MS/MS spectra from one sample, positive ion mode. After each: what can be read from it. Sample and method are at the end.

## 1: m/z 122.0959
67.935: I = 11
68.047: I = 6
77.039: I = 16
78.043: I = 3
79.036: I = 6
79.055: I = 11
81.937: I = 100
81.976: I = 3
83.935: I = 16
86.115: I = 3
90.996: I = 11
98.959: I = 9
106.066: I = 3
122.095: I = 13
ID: Neutral losses: C2H7N to 77.039. Composition C8H12N+; not identified further. Much of the strong signal is not assigned to this ion. Eluted at 238 s.

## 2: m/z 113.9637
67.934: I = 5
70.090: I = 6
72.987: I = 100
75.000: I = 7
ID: Reads as inorganic or metal-containing ion. Eluted at 222 s.

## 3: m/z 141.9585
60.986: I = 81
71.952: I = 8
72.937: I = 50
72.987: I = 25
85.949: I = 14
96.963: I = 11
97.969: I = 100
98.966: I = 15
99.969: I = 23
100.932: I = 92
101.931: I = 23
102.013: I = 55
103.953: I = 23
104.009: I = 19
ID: Reads as inorganic or metal-containing ion. Eluted at 232 s.

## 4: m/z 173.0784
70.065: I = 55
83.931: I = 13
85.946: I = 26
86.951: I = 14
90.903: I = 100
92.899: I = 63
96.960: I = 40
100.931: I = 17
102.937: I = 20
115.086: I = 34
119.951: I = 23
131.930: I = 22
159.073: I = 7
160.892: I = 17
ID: Reads as inorganic or metal-containing ion. Eluted at 230 s.

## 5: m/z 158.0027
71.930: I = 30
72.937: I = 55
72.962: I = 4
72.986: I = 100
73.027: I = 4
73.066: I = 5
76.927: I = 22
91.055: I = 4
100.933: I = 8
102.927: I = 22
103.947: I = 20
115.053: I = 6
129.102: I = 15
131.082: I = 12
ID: Reads as inorganic or metal-containing ion. Eluted at 233 s.

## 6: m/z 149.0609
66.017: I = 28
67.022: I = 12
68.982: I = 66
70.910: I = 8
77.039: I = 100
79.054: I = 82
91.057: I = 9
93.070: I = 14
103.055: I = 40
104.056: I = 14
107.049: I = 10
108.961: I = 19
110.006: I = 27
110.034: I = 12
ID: Neutral losses: C2H2O to 107.049, CH2O2 to 103.055. Low-mass fragments fit 107.049 C7H7O+, 93.070 C7H9+, 79.054 C6H7+, 77.039 C6H5+. Eluted at 214 s.

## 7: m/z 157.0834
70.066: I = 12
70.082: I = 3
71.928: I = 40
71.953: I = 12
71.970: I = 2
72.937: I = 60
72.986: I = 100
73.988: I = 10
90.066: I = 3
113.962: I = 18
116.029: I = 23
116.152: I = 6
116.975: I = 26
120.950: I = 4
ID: Reads as inorganic or metal-containing ion. Eluted at 213 s.

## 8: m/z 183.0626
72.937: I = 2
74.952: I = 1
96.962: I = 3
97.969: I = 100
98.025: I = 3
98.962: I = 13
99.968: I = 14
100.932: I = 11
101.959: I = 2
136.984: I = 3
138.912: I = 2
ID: Reads as inorganic or metal-containing ion. Eluted at 233 s.

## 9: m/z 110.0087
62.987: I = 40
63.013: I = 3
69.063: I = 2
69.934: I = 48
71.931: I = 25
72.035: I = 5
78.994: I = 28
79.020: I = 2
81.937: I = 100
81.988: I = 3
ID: Reads as inorganic or metal-containing ion. Eluted at 219 s.

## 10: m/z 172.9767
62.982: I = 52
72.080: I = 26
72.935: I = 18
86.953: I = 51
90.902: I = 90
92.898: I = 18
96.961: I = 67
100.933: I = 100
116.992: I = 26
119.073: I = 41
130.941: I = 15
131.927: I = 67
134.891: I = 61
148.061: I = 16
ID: Reads as inorganic or metal-containing ion. Eluted at 216 s.

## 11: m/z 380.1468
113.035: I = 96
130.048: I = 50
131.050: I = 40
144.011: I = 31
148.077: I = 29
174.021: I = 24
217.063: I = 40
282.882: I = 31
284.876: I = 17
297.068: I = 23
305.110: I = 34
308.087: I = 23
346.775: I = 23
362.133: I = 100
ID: Ion formula probably C20H23NNaO5+. Eluted at 236 s.

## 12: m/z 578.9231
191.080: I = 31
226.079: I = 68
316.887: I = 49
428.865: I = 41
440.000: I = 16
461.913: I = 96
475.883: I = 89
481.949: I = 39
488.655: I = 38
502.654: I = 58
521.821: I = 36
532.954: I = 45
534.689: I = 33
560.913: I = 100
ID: Reads as inorganic or metal-containing ion. Eluted at 225 s.

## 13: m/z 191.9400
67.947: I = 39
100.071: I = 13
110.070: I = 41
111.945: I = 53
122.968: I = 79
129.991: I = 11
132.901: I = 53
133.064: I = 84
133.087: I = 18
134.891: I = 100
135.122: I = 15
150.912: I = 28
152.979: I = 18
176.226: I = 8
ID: Unassigned. Eluted at 239 s.

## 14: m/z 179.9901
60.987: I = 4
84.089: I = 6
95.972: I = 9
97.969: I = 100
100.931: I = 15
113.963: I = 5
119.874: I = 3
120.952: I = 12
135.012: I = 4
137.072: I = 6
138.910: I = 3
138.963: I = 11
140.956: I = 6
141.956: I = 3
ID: Reads as inorganic or metal-containing ion. Eluted at 227 s.

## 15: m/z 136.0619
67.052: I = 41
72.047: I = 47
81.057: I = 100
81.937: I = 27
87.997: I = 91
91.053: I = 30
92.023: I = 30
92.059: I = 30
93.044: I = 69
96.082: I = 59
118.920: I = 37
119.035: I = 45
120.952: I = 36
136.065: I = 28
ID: Neutral losses: NH3 to 119.035. Ion formula probably C5H6N5+. Much of the strong signal is not assigned to this ion. Eluted at 227 s.

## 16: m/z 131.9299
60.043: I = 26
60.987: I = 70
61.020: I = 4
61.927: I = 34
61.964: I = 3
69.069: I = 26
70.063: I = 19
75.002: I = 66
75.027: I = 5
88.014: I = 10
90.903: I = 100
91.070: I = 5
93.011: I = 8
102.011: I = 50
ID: Reads as inorganic or metal-containing ion. This scan alone may not settle the call. Eluted at 230 s.

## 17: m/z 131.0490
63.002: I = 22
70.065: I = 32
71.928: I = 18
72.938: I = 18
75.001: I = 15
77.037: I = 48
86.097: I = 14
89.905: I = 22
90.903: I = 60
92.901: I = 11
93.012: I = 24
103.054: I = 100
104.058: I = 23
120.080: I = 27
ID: Neutral losses: CO to 103.054. Low-mass fragments fit 103.054 C8H7+, 70.065 C4H8N+. Possible markers: 70.065 (proline immonium). Eluted at 216 s.

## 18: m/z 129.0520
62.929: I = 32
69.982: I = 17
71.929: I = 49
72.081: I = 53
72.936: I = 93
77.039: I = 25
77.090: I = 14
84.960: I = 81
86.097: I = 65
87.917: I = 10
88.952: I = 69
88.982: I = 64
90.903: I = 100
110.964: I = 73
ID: Reads as inorganic or metal-containing ion. This scan alone may not settle the call. Eluted at 230 s.

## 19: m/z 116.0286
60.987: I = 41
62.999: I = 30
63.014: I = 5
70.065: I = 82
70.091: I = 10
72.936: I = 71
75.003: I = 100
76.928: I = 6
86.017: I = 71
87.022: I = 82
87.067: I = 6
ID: Neutral losses: CH2O to 86.017. Eluted at 235 s.

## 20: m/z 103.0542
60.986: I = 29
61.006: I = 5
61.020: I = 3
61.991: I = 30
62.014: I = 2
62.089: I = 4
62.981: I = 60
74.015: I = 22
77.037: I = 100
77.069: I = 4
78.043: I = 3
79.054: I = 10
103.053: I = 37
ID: Ion formula probably C8H7+. This scan alone may not settle the call. Eluted at 216 s.

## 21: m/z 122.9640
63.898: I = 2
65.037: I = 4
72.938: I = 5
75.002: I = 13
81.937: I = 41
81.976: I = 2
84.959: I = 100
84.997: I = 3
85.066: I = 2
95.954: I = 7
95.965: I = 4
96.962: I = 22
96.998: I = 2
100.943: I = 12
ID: Reads as inorganic or metal-containing ion. Eluted at 227 s.

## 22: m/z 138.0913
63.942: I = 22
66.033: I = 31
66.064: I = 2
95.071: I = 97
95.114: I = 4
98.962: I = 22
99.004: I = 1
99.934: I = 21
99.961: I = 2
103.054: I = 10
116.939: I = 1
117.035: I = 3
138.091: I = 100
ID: Neutral losses: H2O + NH3 to 103.054. Ion formula probably C8H12NO+. Much of the strong signal is not assigned to this ion. Eluted at 222 s.

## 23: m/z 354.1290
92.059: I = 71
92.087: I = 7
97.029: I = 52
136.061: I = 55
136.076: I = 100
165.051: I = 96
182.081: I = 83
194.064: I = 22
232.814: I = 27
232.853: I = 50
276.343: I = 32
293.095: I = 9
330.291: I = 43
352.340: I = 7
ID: Low-mass fragments fit 97.029 C5H5O2+. Tentative formulas, best first: C15H20N3O7+ (score 0.27, explains 54%). Eluted at 236 s.

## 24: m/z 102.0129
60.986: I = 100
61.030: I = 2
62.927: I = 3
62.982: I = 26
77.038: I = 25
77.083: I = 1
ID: Reads as inorganic or metal-containing ion. This scan alone may not settle the call. Eluted at 222 s.

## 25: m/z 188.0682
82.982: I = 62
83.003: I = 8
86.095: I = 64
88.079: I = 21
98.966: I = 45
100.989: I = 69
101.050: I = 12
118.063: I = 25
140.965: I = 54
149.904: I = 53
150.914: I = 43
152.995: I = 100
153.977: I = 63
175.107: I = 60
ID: Ion formula probably C9H11NNaO2+. Another ion of the same compound would help confirm this. Much of the strong signal is not assigned to this ion. Eluted at 214 s.

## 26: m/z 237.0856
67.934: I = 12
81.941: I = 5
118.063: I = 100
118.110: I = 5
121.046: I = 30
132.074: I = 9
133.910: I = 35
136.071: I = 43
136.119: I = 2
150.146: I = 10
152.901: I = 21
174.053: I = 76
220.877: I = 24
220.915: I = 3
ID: Ion formula probably C11H13N2O4+. This scan alone may not settle the call. Eluted at 220 s.

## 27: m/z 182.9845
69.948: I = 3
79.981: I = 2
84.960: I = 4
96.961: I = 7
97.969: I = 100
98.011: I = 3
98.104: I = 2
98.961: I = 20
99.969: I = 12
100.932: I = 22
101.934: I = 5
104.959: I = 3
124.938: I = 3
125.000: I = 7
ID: Reads as inorganic or metal-containing ion. Eluted at 221 s.

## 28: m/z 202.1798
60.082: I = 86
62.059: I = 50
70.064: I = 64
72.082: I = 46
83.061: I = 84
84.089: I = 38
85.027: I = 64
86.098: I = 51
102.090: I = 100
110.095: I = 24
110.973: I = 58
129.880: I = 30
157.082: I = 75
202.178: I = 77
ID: Low-mass fragments fit 70.064 C4H8N+. Possible markers: 70.064 (proline immonium). Eluted at 225 s.

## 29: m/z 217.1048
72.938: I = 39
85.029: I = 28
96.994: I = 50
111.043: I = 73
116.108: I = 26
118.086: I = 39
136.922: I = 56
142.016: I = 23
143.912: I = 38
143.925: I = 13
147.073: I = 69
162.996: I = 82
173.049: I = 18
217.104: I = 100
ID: Unknown. Eluted at 213 s.

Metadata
Source: Homo sapiens
Acquired on: 6540 Q-TOF LC/MS
Run details: material: MAIT cells (CD161+ TCR Va7.2+), intracellular extract; treatment: unstimulated control; time: 16 h
Title: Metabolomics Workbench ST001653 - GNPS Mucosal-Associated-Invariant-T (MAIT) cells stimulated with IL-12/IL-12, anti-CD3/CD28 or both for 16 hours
